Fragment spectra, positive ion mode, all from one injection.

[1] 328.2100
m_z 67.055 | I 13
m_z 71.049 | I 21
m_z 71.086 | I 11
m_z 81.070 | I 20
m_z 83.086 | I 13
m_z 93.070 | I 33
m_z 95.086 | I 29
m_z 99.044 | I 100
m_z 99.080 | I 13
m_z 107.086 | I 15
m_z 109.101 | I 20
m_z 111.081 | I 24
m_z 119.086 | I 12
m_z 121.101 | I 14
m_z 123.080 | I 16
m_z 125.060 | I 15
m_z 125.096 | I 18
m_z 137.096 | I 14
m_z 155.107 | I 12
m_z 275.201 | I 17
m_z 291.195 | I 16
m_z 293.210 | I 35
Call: Ion formula probably C17H30NO5+. A better scan would help confirm this. (p = 0.81). Elutes at 207 s.
Peak assignments: 155.107 C9H15O2+; 137.096 C9H13O+; 125.096 C8H13O+; 125.060 C7H9O2+; 121.101 C9H13+; 119.086 C9H11+; 111.081 C7H11O+; 109.101 C8H13+; 107.086 C8H11+; 99.080 C6H11O+; 99.044 C5H7O2+; 95.086 C7H11+; 93.070 C7H9+; 83.086 C6H11+; 81.070 C6H9+; 71.086 C5H11+; 71.049 C4H7O+; 67.055 C5H7+

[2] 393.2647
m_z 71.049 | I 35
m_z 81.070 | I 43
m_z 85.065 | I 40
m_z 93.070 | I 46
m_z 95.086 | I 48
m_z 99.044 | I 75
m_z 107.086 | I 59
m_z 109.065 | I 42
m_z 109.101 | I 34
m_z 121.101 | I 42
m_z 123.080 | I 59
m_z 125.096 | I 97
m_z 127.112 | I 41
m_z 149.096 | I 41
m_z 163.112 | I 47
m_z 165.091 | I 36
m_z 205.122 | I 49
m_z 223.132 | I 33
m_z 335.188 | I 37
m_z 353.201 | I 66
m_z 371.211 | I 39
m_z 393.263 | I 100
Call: Ion formula probably C23H37O5+. (p = 0.79). Elutes at 207 s.
Peak assignments: 393.263 C23H37O5+ (precursor); 223.132 C13H19O3+; 205.122 C13H17O2+; 165.091 C10H13O2+; 163.112 C11H15O+; 149.096 C10H13O+; 127.112 C8H15O+; 125.096 C8H13O+; 121.101 C9H13+; 109.101 C8H13+; 109.065 C7H9O+; 107.086 C8H11+; 99.044 C5H7O2+; 95.086 C7H11+; 93.070 C7H9+; 85.065 C5H9O+; 81.070 C6H9+; 71.049 C4H7O+

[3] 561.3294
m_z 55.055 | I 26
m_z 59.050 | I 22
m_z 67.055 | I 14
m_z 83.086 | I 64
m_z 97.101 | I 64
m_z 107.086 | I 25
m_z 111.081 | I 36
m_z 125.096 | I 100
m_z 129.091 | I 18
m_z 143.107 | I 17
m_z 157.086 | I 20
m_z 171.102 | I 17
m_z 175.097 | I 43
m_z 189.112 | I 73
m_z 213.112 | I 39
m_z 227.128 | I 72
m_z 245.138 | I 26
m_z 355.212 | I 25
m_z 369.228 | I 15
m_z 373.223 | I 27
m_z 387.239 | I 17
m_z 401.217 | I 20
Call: Ion formula probably C28H49O11+. Elutes at 208 s.
Peak assignments: 401.217 C20H33O8+; 387.239 C20H35O7+; 373.223 C19H33O7+; 369.228 C20H33O6+; 355.212 C19H31O6+; 245.138 C12H21O5+; 227.128 C12H19O4+; 213.112 C11H17O4+; 189.112 C9H17O4+; 175.097 C8H15O4+; 171.102 C9H15O3+; 157.086 C8H13O3+; 143.107 C8H15O2+; 129.091 C7H13O2+; 125.096 C8H13O+; 111.081 C7H11O+; 107.086 C8H11+; 97.101 C7H13+; 83.086 C6H11+; 67.055 C5H7+; 59.050 C3H7O+; 55.055 C4H7+

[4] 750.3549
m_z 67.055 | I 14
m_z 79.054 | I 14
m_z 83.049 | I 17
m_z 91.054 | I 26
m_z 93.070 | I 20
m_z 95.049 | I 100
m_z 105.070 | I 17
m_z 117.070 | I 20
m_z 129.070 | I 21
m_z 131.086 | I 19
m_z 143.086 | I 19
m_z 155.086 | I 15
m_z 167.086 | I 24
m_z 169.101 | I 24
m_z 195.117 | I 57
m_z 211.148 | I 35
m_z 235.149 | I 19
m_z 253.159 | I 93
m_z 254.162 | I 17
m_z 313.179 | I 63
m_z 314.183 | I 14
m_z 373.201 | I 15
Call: C34H56NO17+; most likely C34H52O17 as [M+NH4]+. No structure assigned. (p = 0.75). Elutes at 208 s.
Peak assignments: 373.201 C22H29O5+; 313.179 C20H25O3+; 253.159 C18H21O+; 235.149 C18H19+; 211.148 C16H19+; 195.117 C15H15+; 169.101 C13H13+; 167.086 C13H11+; 155.086 C12H11+; 143.086 C11H11+; 131.086 C10H11+; 129.070 C10H9+; 117.070 C9H9+; 105.070 C8H9+; 95.049 C6H7O+; 93.070 C7H9+; 91.054 C7H7+; 83.049 C5H7O+; 79.054 C6H7+; 67.055 C5H7+

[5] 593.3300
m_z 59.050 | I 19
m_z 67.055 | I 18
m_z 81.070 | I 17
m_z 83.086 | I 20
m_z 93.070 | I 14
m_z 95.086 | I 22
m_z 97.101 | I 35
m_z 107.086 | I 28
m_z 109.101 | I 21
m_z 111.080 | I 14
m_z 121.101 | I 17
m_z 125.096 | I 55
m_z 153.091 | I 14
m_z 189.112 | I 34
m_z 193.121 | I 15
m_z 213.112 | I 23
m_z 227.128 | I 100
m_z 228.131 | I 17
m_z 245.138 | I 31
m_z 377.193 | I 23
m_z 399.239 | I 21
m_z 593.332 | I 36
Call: C30H50NaO10+; most likely C30H50O10 as [M+Na]+. No structure assigned. Another ion of the same compound would help confirm this. (p = 0.78). Elutes at 208 s.
Peak assignments: 593.332 C30H50NaO10+ (precursor); 399.239 C21H35O7+; 377.193 C19H30NaO6+; 245.138 C12H21O5+; 227.128 C12H19O4+; 213.112 C11H17O4+; 193.121 C10H18NaO2+; 189.112 C9H17O4+; 153.091 C9H13O2+; 125.096 C8H13O+; 121.101 C9H13+; 111.080 C7H11O+; 109.101 C8H13+; 107.086 C8H11+; 97.101 C7H13+; 95.086 C7H11+; 93.070 C7H9+; 83.086 C6H11+; 81.070 C6H9+; 67.055 C5H7+; 59.050 C3H7O+

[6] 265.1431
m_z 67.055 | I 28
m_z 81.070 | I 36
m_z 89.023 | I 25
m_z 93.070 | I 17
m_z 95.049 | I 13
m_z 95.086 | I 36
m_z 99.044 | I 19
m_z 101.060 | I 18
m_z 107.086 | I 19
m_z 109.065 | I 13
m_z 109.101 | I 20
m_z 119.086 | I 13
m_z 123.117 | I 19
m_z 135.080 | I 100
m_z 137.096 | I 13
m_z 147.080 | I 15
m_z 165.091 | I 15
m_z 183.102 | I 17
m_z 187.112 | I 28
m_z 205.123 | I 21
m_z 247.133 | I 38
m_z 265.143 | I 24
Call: Ion formula probably C13H22NaO4+. (p = 0.77). Elutes at 209 s.
Peak assignments: 265.143 C13H22NaO4+ (precursor); 205.123 C13H17O2+ loss of H5NaO2; 187.112 C13H15O+ loss of H7NaO3; 183.102 C10H15O3+ loss of C3H7NaO; 165.091 C10H13O2+; 147.080 C10H11O+; 137.096 C9H13O+; 135.080 C9H11O+; 123.117 C9H15+; 119.086 C9H11+; 109.101 C8H13+; 109.065 C7H9O+; 107.086 C8H11+; 101.060 C5H9O2+; 99.044 C5H7O2+; 95.086 C7H11+; 95.049 C6H7O+; 93.070 C7H9+; 89.023 C3H5O3+; 81.070 C6H9+; 67.055 C5H7+

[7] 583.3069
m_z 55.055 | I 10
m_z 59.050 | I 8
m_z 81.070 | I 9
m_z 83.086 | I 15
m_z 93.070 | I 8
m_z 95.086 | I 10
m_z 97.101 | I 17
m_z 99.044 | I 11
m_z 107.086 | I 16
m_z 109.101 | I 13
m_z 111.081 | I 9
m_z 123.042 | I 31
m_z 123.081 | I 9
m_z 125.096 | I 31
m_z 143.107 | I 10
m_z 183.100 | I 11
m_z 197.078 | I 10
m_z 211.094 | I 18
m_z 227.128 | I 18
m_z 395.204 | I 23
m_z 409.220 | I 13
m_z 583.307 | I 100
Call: Ion formula probably C28H48NaO11+. (p = 0.57). Elutes at 209 s.
Peak assignments: 583.307 C28H48NaO11+ (precursor); 227.128 C12H19O4+; 211.094 C9H16NaO4+; 197.078 C8H14NaO4+; 183.100 C8H16NaO3+; 143.107 C8H15O2+; 125.096 C8H13O+; 123.042 C5H8NaO2+; 111.081 C7H11O+; 109.101 C8H13+; 107.086 C8H11+; 99.044 C5H7O2+; 97.101 C7H13+; 95.086 C7H11+; 93.070 C7H9+; 83.086 C6H11+; 81.070 C6H9+; 59.050 C3H7O+; 55.055 C4H7+

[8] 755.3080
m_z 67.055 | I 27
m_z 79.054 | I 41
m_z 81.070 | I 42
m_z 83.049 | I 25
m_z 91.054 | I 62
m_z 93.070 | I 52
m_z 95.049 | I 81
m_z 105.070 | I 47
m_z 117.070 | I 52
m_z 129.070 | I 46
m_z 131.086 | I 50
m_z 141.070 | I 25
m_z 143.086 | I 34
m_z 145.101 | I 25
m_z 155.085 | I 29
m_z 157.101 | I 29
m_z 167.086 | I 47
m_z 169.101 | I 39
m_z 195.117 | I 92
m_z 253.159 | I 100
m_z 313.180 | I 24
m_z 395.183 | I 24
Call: Ion formula probably C34H52NaO17+. Another ion of the same compound would help confirm this. (p = 0.73). Elutes at 209 s.
Peak assignments: 313.180 C20H25O3+; 253.159 C18H21O+; 195.117 C15H15+; 169.101 C13H13+; 167.086 C13H11+; 157.101 C12H13+; 155.085 C12H11+; 145.101 C11H13+; 143.086 C11H11+; 141.070 C11H9+; 131.086 C10H11+; 129.070 C10H9+; 117.070 C9H9+; 105.070 C8H9+; 95.049 C6H7O+; 93.070 C7H9+; 91.054 C7H7+; 83.049 C5H7O+; 81.070 C6H9+; 79.054 C6H7+; 67.055 C5H7+

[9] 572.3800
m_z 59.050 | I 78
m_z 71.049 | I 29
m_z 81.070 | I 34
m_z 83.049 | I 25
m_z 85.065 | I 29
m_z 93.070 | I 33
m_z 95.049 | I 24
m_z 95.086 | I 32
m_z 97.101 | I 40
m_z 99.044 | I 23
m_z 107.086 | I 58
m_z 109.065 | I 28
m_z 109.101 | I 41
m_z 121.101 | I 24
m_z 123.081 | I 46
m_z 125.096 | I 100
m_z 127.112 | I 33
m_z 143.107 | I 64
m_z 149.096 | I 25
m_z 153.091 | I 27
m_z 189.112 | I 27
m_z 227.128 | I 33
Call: C30H54NO9+; most likely C30H50O9 as [M+NH4]+. No structure assigned. A better scan would help confirm this. (p = 0.73). Elutes at 209 s.
Peak assignments: 227.128 C12H19O4+; 189.112 C9H17O4+; 153.091 C9H13O2+; 149.096 C10H13O+; 143.107 C8H15O2+; 127.112 C8H15O+; 125.096 C8H13O+; 121.101 C9H13+; 109.101 C8H13+; 109.065 C7H9O+; 107.086 C8H11+; 99.044 C5H7O2+; 97.101 C7H13+; 95.086 C7H11+; 95.049 C6H7O+; 93.070 C7H9+; 85.065 C5H9O+; 83.049 C5H7O+; 81.070 C6H9+; 71.049 C4H7O+; 59.050 C3H7O+

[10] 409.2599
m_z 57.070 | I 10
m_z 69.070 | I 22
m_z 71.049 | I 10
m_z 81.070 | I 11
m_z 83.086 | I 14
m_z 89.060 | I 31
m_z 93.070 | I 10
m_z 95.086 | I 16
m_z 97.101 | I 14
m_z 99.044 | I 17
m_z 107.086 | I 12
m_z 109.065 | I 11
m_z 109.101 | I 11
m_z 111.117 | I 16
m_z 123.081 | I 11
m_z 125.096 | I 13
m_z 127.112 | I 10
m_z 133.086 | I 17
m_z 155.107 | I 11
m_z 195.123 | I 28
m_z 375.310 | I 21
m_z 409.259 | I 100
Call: Fragments with one fitting formula: 111.117 C8H15+, 109.101 C8H13+, 107.086 C8H11+, 97.101 C7H13+, 95.086 C7H11+, 93.070 C7H9+, 89.060 C4H9O2+, 83.086 C6H11+, 81.070 C6H9+, 71.049 C4H7O+, 69.070 C5H9+, 57.070 C4H9+. Ranked ion formulas (unconfirmed): C23H37O6+, score 0.30. Elutes at 209 s.

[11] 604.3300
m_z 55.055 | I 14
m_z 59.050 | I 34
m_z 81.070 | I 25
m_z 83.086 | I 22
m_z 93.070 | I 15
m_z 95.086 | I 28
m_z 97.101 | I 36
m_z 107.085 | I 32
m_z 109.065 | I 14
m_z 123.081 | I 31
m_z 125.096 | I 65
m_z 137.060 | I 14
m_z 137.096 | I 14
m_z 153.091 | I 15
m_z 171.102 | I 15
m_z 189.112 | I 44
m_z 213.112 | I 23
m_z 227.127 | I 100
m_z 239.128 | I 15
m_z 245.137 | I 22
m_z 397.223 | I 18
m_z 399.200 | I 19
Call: C29H50NO12+; most likely C29H46O12 as [M+NH4]+. No structure assigned. A better scan would help confirm this. (p = 0.82). Elutes at 209 s.
Peak assignments: 399.200 C20H31O8+; 397.223 C21H33O7+; 245.137 C12H21O5+; 239.128 C13H19O4+; 227.127 C12H19O4+; 213.112 C11H17O4+; 189.112 C9H17O4+; 171.102 C9H15O3+; 153.091 C9H13O2+; 137.096 C9H13O+; 137.060 C8H9O2+; 125.096 C8H13O+; 109.065 C7H9O+; 107.085 C8H11+; 97.101 C7H13+; 95.086 C7H11+; 93.070 C7H9+; 83.086 C6H11+; 81.070 C6H9+; 59.050 C3H7O+; 55.055 C4H7+

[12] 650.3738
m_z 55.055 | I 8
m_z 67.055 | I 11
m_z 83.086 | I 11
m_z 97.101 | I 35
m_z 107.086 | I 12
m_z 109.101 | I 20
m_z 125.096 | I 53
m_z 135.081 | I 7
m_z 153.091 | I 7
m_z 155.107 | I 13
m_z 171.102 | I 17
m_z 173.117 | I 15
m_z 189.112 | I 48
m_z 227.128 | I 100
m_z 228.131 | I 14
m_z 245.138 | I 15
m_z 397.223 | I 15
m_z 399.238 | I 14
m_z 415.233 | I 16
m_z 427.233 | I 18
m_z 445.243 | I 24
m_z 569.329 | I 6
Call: Ion formula probably C31H56NO13+. Elutes at 210 s.
Peak assignments: 569.329 C30H49O10+ loss of CH7NO3; 445.243 C22H37O9+; 427.233 C22H35O8+; 415.233 C21H35O8+; 399.238 C21H35O7+; 397.223 C21H33O7+; 245.138 C12H21O5+; 227.128 C12H19O4+; 189.112 C9H17O4+; 173.117 C9H17O3+; 171.102 C9H15O3+; 155.107 C9H15O2+; 153.091 C9H13O2+; 135.081 C9H11O+; 125.096 C8H13O+; 109.101 C8H13+; 107.086 C8H11+; 97.101 C7H13+; 83.086 C6H11+; 67.055 C5H7+; 55.055 C4H7+

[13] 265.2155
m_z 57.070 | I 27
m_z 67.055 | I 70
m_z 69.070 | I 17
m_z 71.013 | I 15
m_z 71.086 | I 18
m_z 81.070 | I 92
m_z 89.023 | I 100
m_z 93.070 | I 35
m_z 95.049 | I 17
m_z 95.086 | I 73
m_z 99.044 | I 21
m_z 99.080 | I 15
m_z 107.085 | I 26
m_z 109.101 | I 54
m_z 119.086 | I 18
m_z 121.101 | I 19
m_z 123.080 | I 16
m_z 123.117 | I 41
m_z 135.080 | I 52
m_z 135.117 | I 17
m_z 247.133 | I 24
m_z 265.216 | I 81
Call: Composition C17H29O2+; not identified further. (p = 1.00). Elutes at 210 s.
Peak assignments: 265.216 C17H29O2+ (precursor); 135.117 C10H15+; 135.080 C9H11O+; 123.117 C9H15+; 121.101 C9H13+; 119.086 C9H11+; 109.101 C8H13+; 107.085 C8H11+; 99.080 C6H11O+; 99.044 C5H7O2+; 95.086 C7H11+; 95.049 C6H7O+; 93.070 C7H9+; 81.070 C6H9+; 71.086 C5H11+; 71.013 C3H3O2+; 69.070 C5H9+; 67.055 C5H7+; 57.070 C4H9+

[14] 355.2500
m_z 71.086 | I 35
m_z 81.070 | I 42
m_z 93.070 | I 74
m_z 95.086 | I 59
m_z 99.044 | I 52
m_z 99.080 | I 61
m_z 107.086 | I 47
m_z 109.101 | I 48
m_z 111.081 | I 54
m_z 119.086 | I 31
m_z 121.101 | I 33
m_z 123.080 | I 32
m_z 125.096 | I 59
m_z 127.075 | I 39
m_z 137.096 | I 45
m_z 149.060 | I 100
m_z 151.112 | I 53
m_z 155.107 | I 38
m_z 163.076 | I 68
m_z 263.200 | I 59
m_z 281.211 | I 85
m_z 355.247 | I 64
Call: Ion formula probably C20H35O5+. A better scan would help confirm this. (p = 0.69). Elutes at 210 s.
Peak assignments: 355.247 C20H35O5+ (precursor); 281.211 C17H29O3+ loss of C3H6O2; 263.200 C17H27O2+ loss of C3H8O3; 163.076 C10H11O2+; 155.107 C9H15O2+; 151.112 C10H15O+; 149.060 C9H9O2+; 137.096 C9H13O+; 127.075 C7H11O2+; 125.096 C8H13O+; 121.101 C9H13+; 119.086 C9H11+; 111.081 C7H11O+; 109.101 C8H13+; 107.086 C8H11+; 99.080 C6H11O+; 99.044 C5H7O2+; 95.086 C7H11+; 93.070 C7H9+; 81.070 C6H9+; 71.086 C5H11+

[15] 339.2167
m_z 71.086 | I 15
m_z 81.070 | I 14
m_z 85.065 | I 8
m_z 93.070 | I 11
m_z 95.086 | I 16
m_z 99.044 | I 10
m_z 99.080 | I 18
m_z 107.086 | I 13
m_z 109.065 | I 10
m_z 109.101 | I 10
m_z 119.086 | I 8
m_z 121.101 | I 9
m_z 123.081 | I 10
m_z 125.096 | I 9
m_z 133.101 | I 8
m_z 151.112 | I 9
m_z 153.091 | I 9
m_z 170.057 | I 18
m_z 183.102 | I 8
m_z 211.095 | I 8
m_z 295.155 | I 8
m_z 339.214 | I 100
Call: Composition C19H31O5+; not identified further. A better scan would help confirm this. (p = 0.98). Elutes at 210 s.
Peak assignments: 339.214 C19H31O5+ (precursor); 295.155 C16H23O5+ loss of C3H8; 183.102 C10H15O3+; 170.057 C8H10O4+•; 153.091 C9H13O2+; 151.112 C10H15O+; 133.101 C10H13+; 125.096 C8H13O+; 121.101 C9H13+; 119.086 C9H11+; 109.101 C8H13+; 109.065 C7H9O+; 107.086 C8H11+; 99.080 C6H11O+; 99.044 C5H7O2+; 95.086 C7H11+; 93.070 C7H9+; 85.065 C5H9O+; 81.070 C6H9+; 71.086 C5H11+

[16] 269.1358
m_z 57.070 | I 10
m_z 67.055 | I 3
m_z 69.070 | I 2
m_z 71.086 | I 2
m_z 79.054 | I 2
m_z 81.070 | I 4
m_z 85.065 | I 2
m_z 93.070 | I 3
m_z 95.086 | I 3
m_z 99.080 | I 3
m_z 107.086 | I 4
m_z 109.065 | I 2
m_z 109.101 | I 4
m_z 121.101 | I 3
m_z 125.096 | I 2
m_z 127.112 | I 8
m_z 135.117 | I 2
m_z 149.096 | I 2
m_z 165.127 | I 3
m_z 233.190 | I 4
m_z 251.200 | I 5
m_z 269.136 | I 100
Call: Ion formula probably C12H22NaO5+. (p = 0.59). Elutes at 210 s.
Peak assignments: 269.136 C12H22NaO5+ (precursor); 165.127 C11H17O+; 149.096 C10H13O+; 135.117 C10H15+; 127.112 C8H15O+; 125.096 C8H13O+; 121.101 C9H13+; 109.101 C8H13+; 109.065 C7H9O+; 107.086 C8H11+; 99.080 C6H11O+; 95.086 C7H11+; 93.070 C7H9+; 85.065 C5H9O+; 81.070 C6H9+; 79.054 C6H7+; 71.086 C5H11+; 69.070 C5H9+; 67.055 C5H7+; 57.070 C4H9+

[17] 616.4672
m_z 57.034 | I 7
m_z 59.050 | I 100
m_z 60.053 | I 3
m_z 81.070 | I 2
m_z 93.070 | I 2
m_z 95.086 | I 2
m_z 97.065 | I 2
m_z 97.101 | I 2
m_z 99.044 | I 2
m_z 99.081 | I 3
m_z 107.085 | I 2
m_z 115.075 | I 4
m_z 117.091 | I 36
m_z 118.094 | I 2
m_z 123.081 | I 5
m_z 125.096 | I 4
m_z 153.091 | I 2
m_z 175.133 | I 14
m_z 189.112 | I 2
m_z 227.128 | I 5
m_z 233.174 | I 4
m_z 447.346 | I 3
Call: [M+NH4]+ of C30H62O11, probably PPG (10), CC(O)COC(C)COC(C)COC(C)COC(C)COC(C)COC(C)COC(C)COC(C)COC(C)CO. Class: Organooxygen compounds. (p = 0.79). Elutes at 211 s.
Peak assignments: 227.128 C12H19O4+; 175.133 C9H19O3+; 125.096 C8H13O+; 117.091 C6H13O2+; 115.075 C6H11O2+; 59.050 C3H7O+; 57.034 C3H5O+
Candidates for C30H62O11 [M+NH4]+, with the chance of each: PPG (10), CC(O)COC(C)COC(C)COC(C)COC(C)COC(C)COC(C)COC(C)COC(C)COC(C)CO, p=79%; CC(O)COC(C)COC(C)COC(C)COC(C)COCC(C)OCC(C)OCC(C)OCC(C)OCC(C)O, p=6%; something else, p=15%

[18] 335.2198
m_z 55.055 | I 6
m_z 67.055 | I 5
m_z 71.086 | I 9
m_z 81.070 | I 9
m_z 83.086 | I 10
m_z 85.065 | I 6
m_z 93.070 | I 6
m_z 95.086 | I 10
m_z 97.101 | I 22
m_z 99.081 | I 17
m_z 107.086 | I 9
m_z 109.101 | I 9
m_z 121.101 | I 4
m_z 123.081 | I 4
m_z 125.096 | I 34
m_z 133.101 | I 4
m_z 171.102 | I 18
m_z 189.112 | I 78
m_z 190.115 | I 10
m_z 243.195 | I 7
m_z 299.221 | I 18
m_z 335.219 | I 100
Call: Ion formula probably C18H32NaO4+. This spectrum alone may not be enough to confirm it. (p = 0.63). Elutes at 211 s.
Peak assignments: 335.219 C18H32NaO4+ (precursor); 243.195 C14H27O3+ loss of C4H5NaO; 189.112 C9H17O4+; 171.102 C9H15O3+; 133.101 C10H13+; 125.096 C8H13O+; 121.101 C9H13+; 109.101 C8H13+; 107.086 C8H11+; 99.081 C6H11O+; 97.101 C7H13+; 95.086 C7H11+; 93.070 C7H9+; 85.065 C5H9O+; 83.086 C6H11+; 81.070 C6H9+; 71.086 C5H11+; 67.055 C5H7+; 55.055 C4H7+

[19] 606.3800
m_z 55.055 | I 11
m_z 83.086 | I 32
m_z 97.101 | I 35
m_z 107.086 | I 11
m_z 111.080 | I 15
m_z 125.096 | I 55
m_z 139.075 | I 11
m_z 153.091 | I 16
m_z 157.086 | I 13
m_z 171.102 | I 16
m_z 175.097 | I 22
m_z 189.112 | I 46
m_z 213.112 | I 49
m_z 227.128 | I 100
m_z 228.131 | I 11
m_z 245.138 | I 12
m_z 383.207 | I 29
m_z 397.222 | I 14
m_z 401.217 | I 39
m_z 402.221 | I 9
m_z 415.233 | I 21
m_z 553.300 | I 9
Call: Fragments with one fitting formula: 107.086 C8H11+, 97.101 C7H13+, 83.086 C6H11+, 55.055 C4H7+. Elutes at 211 s.

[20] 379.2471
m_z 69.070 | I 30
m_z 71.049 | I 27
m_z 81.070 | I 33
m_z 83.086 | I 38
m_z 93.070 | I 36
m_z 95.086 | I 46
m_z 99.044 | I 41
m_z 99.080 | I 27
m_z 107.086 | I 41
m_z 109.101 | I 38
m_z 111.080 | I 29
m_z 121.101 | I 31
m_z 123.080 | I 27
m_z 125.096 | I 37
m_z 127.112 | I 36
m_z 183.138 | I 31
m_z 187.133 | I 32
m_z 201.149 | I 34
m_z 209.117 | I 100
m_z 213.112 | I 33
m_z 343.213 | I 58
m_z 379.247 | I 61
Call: C22H35O5+; most likely C22H34O5 as [M+H]+. No structure assigned. (p = 0.84). Elutes at 211 s.
Peak assignments: 379.247 C22H35O5+ (precursor); 213.112 C11H17O4+; 209.117 C12H17O3+; 201.149 C11H21O3+; 187.133 C10H19O3+; 183.138 C11H19O2+; 127.112 C8H15O+; 125.096 C8H13O+; 121.101 C9H13+; 111.080 C7H11O+; 109.101 C8H13+; 107.086 C8H11+; 99.080 C6H11O+; 99.044 C5H7O2+; 95.086 C7H11+; 93.070 C7H9+; 83.086 C6H11+; 81.070 C6H9+; 71.049 C4H7O+; 69.070 C5H9+

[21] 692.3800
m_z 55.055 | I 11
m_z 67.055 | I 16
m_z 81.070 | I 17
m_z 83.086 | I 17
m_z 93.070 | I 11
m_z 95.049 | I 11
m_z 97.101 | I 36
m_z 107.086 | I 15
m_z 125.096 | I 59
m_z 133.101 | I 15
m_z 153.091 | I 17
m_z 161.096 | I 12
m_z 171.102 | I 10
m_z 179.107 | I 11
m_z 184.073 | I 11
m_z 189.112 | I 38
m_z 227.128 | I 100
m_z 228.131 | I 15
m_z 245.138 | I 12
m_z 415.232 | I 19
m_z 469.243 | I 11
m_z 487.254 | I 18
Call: Fragments with one fitting formula: 133.101 C10H13+, 107.086 C8H11+, 97.101 C7H13+, 93.070 C7H9+, 83.086 C6H11+, 81.070 C6H9+, 67.055 C5H7+, 55.055 C4H7+. Ranked ion formulas (unconfirmed): C40H54NO9+, score 0.09. Elutes at 212 s.

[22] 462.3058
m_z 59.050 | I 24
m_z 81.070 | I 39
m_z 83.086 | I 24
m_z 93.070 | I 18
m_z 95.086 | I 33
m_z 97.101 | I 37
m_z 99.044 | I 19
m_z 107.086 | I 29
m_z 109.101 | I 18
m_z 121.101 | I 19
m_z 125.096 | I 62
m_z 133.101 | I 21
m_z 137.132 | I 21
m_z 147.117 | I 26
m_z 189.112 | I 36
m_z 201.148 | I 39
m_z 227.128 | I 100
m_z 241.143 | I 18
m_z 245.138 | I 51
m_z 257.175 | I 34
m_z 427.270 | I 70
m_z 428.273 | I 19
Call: C23H44NO8+; most likely C23H40O8 as [M+NH4]+. No structure assigned. (p = 0.76). Elutes at 212 s.
Peak assignments: 427.270 C23H39O7+ loss of H2O + NH3; 257.175 C14H25O4+; 245.138 C12H21O5+; 241.143 C13H21O4+; 227.128 C12H19O4+; 201.148 C11H21O3+; 189.112 C9H17O4+; 147.117 C11H15+; 137.132 C10H17+; 133.101 C10H13+; 125.096 C8H13O+; 121.101 C9H13+; 109.101 C8H13+; 107.086 C8H11+; 99.044 C5H7O2+; 97.101 C7H13+; 95.086 C7H11+; 93.070 C7H9+; 83.086 C6H11+; 81.070 C6H9+; 59.050 C3H7O+

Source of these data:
Sample origin: Homo sapiens
Instrument: Q Exactive
Sample metadata: time: day 6; material: arm skin swab; method: C18 reverse phase, positive ESI, Q Exactive; extract: ethanol-water (9:1)
